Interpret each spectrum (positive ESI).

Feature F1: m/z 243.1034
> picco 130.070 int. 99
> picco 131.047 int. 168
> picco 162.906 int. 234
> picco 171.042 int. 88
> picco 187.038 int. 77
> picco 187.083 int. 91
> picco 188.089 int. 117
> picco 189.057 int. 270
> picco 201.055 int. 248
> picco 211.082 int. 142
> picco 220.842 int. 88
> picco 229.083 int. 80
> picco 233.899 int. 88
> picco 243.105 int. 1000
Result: Tentative composition C15H15O3+. This scan alone may not settle the call. Observed at 12.7 min.

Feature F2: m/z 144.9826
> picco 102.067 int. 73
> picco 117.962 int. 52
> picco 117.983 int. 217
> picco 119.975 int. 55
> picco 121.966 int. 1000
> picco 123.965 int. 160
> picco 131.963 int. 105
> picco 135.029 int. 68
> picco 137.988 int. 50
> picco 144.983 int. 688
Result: Reads as inorganic or metal-containing ion. Observed at 12.3 min.

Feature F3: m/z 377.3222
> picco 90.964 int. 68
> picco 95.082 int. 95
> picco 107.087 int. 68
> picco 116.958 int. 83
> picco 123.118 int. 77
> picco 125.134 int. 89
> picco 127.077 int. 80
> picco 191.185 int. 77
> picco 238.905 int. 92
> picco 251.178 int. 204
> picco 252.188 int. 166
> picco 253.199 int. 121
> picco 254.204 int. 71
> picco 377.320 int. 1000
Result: Tentative composition C28H41+. This scan alone may not settle the call. Observed at 12.3 min.

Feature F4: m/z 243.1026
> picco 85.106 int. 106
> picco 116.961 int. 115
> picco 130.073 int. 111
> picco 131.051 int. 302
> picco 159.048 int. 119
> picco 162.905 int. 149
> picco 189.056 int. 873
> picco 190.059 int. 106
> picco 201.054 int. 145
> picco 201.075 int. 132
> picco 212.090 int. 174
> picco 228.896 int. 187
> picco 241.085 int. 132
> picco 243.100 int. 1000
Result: C15H15O3+; most likely C15H14O3 as [M+H]+. No structure assigned. Observed at 12.2 min.
Assigned peaks: m/z 131.051 C9H7O+; m/z 189.056 C11H9O3+ loss of C4H6; m/z 201.054 C12H9O3+ loss of C3H6; m/z 243.100 C15H15O3+ (precursor)

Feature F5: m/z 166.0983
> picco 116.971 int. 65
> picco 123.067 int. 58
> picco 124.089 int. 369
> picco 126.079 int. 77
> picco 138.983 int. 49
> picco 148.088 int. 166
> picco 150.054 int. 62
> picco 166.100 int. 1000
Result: Mass differences fit H2O to 148.088, C2H2O to 124.089. Ranked ion formulas (unconfirmed): C8H12N3O+ 0.53. The first would be C8H11N3O as [M+H]+. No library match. Observed at 12.6 min.

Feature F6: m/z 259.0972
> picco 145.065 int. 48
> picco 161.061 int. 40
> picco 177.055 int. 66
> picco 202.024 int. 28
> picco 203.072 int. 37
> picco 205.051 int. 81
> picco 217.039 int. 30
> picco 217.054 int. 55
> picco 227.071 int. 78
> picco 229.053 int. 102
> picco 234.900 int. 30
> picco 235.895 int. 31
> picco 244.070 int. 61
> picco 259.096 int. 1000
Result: The ion is C15H15O4+. Observed at 12.4 min.

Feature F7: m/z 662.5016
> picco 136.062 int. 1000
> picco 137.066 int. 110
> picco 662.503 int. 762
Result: Tentative composition C40H64N5O3+. Observed at 13.0 min.
Assigned peaks: m/z 136.062 C5H6N5+; m/z 662.503 C40H64N5O3+ (precursor)

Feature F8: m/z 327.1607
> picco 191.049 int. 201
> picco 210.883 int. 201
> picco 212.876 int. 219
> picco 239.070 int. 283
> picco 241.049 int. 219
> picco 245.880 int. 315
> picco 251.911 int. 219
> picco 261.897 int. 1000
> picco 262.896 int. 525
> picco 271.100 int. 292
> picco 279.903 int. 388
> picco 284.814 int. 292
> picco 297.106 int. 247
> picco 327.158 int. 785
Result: Tentative composition C20H23O4+. This scan alone may not settle the call. Some main peaks are unassigned, so the spectrum may be mixed. Observed at 12.6 min.

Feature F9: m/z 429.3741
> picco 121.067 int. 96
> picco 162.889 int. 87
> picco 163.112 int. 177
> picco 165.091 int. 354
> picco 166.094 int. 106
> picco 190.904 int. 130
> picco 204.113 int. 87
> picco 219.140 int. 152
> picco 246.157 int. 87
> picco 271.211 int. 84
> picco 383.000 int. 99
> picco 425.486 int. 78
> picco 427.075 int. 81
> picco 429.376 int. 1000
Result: Tentative composition C29H49O2+. Observed at 12.8 min.

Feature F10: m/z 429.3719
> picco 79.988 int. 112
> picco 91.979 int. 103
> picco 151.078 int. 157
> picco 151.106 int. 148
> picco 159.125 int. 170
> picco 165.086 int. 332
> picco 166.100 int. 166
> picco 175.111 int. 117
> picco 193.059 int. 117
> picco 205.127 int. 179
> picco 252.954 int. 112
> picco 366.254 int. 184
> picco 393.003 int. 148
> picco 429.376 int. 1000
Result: Tentative composition C29H49O2+. Observed at 12.6 min.

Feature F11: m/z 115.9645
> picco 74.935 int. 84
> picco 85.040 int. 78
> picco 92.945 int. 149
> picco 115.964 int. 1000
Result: Reads as inorganic or metal-containing ion. This scan alone may not settle the call. Observed at 12.9 min.

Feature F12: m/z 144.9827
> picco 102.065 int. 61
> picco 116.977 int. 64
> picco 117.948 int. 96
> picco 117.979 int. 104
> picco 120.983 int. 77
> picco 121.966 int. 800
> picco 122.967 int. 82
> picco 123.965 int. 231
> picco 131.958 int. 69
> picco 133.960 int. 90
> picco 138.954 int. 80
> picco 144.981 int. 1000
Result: Reads as inorganic or metal-containing ion. Observed at 12.9 min.

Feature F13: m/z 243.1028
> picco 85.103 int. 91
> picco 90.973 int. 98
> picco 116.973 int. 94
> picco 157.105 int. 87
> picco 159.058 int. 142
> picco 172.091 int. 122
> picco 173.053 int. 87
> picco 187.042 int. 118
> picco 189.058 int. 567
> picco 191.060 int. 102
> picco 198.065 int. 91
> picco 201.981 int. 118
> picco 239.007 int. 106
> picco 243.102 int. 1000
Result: Tentative composition C15H15O3+. This scan alone may not settle the call. Observed at 12.9 min.

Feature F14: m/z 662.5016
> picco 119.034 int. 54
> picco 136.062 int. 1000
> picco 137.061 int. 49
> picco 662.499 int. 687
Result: Tentative composition C40H64N5O3+. Observed at 12.9 min.
Assigned peaks: m/z 136.062 C5H6N5+; m/z 137.061 C8H9O2+; m/z 662.499 C40H64N5O3+ (precursor)

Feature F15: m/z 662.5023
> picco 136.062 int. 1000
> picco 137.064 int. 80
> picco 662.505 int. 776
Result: Tentative composition C40H64N5O3+. This scan alone may not settle the call. Observed at 12.9 min.
Candidates for C40H63N5O3 [M+H]+, with the chance of each: adenosylhopane, CC(CCC1OC(n2cnc3c(N)ncnc32)C(O)C1O)C1CCC2(C)C1CCC1(C)C2CCC2C3(C)CCCC(C)(C)C3CCC21C (0.24); CC(CCC1OC(n2cnc3c(N)ncnc32)C(O)C1O)C1CC2CCC3(C)C(CCC4C5(C)CCCC(C)(C)C5CCC43C)C2(C)C1 (0.09); none of these (0.67)
Assigned peaks: m/z 136.062 C5H6N5+; m/z 662.505 C40H64N5O3+ (precursor)

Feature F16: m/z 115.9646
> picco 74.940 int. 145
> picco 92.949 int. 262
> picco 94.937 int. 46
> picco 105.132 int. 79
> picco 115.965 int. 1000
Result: Reads as inorganic or metal-containing ion. This scan alone may not settle the call. Observed at 12.3 min.

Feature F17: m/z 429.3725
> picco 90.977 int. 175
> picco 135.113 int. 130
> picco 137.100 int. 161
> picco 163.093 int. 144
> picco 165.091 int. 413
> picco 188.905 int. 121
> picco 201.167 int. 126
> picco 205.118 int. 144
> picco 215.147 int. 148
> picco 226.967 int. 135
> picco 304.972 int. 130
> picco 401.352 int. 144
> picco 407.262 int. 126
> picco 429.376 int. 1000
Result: Tentative composition C29H49O2+. Some main peaks are unassigned, so the spectrum may be mixed. Observed at 12.7 min.

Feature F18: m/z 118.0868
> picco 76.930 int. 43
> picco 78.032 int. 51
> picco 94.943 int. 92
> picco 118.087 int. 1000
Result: Tentative composition C5H12NO2+. Observed at 12.1 min.

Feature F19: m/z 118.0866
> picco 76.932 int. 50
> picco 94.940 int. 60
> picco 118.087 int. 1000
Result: Tentative composition C5H12NO2+. Observed at 12.1 min.

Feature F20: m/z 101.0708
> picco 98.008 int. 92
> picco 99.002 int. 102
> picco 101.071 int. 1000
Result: Tentative composition C4H9N2O+. This scan alone may not settle the call. Observed at 12.2 min.

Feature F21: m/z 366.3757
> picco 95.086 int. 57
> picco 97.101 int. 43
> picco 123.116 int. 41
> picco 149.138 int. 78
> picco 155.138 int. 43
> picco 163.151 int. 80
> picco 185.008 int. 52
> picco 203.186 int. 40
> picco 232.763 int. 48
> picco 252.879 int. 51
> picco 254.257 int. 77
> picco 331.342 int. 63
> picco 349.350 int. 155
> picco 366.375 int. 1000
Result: The ion is C24H48NO+. This scan alone may not settle the call. Observed at 12.3 min.

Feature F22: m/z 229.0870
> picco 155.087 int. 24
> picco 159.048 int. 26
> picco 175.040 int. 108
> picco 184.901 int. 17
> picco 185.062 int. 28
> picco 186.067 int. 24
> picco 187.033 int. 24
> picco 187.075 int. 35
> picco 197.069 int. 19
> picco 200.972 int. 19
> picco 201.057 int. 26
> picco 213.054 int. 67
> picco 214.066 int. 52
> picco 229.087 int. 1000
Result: Tentative composition C14H13O3+. Observed at 12.6 min.

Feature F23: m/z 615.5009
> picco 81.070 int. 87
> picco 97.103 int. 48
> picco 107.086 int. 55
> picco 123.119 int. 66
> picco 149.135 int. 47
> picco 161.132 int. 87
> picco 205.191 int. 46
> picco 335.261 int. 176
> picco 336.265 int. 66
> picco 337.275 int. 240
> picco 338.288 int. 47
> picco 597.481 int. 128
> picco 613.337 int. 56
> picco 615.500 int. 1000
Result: C39H67O5+; most likely C39H66O5 as [M+H]+. No structure assigned. This scan alone may not settle the call. Observed at 12.5 min.
Assigned peaks: m/z 81.070 C6H9+; m/z 97.103 C7H13+; m/z 107.086 C8H11+; m/z 161.132 C12H17+; m/z 335.261 C21H35O3+; m/z 337.275 C21H37O3+; m/z 615.500 C39H67O5+ (precursor)

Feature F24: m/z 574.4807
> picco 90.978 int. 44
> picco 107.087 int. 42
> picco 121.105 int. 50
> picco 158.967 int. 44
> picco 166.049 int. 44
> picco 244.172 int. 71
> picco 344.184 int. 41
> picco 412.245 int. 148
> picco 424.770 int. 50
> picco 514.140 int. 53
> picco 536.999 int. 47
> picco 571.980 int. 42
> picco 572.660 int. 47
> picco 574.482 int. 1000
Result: Tentative composition C34H65NNaO4+. This ion alone may not settle the call. Observed at 12.7 min.

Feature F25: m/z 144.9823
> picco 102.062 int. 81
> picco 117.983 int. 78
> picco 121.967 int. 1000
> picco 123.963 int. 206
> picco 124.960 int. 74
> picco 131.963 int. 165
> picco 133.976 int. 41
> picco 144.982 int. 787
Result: Reads as inorganic or metal-containing ion. Observed at 12.9 min.

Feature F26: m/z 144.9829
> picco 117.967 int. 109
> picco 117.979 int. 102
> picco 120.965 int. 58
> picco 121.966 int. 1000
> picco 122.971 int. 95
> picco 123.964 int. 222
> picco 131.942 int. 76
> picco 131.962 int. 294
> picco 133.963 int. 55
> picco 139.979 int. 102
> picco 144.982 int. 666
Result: Reads as inorganic or metal-containing ion. Observed at 12.4 min.

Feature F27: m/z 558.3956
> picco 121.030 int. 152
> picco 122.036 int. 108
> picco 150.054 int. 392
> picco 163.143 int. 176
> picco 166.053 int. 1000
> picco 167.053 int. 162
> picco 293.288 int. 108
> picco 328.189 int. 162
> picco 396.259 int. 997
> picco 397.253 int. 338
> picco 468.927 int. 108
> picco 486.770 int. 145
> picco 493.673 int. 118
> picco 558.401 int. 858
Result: No formula scored well. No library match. Observed at 12.6 min.

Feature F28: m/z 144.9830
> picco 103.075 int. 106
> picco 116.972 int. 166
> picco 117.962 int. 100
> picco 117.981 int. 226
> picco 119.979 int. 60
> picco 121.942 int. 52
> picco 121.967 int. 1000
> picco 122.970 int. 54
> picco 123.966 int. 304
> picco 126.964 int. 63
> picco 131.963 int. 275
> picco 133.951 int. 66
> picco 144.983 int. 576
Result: Reads as inorganic or metal-containing ion. Observed at 12.9 min.

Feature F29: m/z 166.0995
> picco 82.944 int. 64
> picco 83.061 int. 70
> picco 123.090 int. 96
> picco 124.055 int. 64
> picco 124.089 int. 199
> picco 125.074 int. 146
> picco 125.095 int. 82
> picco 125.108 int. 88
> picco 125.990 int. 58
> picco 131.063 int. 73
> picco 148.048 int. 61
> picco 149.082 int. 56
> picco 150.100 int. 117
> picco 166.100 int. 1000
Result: Mass differences fit H2O + NH3 to 131.063, C2H2O to 124.089. Small ions: 83.061 C4H7N2+. No formula scored well. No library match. Observed at 12.9 min.

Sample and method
Species: Citrus sinensis
MS platform: maXis 4G
Study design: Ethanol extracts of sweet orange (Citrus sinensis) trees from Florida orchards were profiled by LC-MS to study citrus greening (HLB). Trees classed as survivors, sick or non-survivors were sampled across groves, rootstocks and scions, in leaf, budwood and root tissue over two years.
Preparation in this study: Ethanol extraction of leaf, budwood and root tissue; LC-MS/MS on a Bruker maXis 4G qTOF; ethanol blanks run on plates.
Sample metadata: strain: Parson Brown scion; genotype: rootstock Sour Orange; health: Sick; disease rating: 3.5; setting: orchard grove; extract: ethanol; material: Roots
Project: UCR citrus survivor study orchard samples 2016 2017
